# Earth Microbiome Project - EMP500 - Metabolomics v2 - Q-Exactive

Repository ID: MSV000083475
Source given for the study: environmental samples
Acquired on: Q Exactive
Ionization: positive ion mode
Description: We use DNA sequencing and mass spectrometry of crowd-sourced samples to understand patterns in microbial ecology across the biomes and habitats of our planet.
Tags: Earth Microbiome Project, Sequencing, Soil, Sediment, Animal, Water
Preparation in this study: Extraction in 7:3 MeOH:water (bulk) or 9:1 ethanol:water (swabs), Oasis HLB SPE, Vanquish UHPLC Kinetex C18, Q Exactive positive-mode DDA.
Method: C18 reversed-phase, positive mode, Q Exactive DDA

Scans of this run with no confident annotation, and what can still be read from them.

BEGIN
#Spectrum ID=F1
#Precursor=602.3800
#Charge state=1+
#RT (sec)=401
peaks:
56.8954 [39] | 81.0686 [42] |
86.0964 [129] "C5H12N+" | 103.9434 [45] |
146.8548 [49] | 184.0732 [999] "C5H15NO4P+" |
203.9713 [47] | 249.7439 [47] |
274.0687 [287] "C7H17NO8P+"
END
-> Best ion formula, uncertain: C31H57NO8P+.

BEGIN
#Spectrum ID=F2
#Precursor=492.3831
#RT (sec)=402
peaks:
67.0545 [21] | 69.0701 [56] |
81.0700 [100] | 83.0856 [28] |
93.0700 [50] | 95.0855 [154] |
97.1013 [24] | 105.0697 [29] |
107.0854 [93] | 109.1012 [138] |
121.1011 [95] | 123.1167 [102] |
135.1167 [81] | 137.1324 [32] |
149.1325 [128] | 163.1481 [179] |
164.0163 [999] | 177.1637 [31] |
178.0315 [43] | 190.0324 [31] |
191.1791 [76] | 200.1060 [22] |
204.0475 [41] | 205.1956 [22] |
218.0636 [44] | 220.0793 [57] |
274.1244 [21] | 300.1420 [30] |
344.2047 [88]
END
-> Small ions: 163.1481 C12H19+, 149.1325 C11H17+, 135.1167 C10H15+, 123.1167 C9H15+, 121.1011 C9H13+, 109.1012 C8H13+, 107.0854 C8H11+, 95.0855 C7H11+, 81.0700 C6H9+, 69.0701 C5H9+.

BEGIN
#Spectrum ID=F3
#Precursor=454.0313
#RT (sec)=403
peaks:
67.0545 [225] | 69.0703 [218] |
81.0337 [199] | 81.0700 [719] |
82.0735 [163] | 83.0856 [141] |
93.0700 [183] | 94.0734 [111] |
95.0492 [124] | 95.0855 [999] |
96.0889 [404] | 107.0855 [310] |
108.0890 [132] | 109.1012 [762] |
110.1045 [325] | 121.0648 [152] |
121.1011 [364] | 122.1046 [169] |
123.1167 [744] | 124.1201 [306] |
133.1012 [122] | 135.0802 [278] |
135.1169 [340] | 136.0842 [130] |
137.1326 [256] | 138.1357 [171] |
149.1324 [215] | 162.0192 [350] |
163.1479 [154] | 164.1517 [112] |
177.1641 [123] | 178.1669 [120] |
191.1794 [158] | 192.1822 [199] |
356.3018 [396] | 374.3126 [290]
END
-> Small ions: 163.1479 C12H19+, 149.1324 C11H17+, 137.1326 C10H17+, 135.1169 C10H15+, 135.0802 C9H11O+, 133.1012 C10H13+, 123.1167 C9H15+, 121.1011 C9H13+, 121.0648 C8H9O+, 109.1012 C8H13+, 107.0855 C8H11+, 95.0855 C7H11+, 95.0492 C6H7O+, 93.0700 C7H9+, 83.0856 C6H11+, 81.0700 C6H9+, 81.0337 C5H5O+, 69.0703 C5H9+, 67.0545 C5H7+.

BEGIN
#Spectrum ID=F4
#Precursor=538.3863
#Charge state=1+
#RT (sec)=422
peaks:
60.0812 [25] | 86.0964 [105] "C5H12N+" |
124.9997 [38] | 184.0732 [999] "C5H15NO4P+" |
210.0396 [101]
END
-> C27H57NO7P+; most likely C27H56NO7P as [M+H]+. No structure assigned. Estimated probability 0.90.

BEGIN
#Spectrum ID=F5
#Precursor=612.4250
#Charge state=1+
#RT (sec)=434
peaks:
109.1017 [24] | 135.1169 [35] |
149.1322 [39] | 163.1477 [51] "C12H19+" |
164.0343 [21] | 191.1795 [114] "C14H23+" |
220.0965 [128] "C12H14NO3+" | 266.1021 [999] "C13H16NO5+" |
316.1666 [23] | 403.2273 [23] |
594.4130 [42] "C37H56NO5+ loss of H2O" | 612.4232 [33] "C37H58NO6+ precursor"
END
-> Best ion formula, uncertain: C37H58NO6+. Estimated probability 0.61.

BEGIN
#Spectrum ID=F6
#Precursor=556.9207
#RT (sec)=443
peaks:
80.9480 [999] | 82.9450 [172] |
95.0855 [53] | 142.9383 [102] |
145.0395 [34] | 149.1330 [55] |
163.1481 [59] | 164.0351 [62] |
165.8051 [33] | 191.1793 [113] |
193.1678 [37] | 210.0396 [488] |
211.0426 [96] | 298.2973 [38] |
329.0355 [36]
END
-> Small ions: 163.1481 C12H19+, 149.1330 C11H17+, 95.0855 C7H11+.
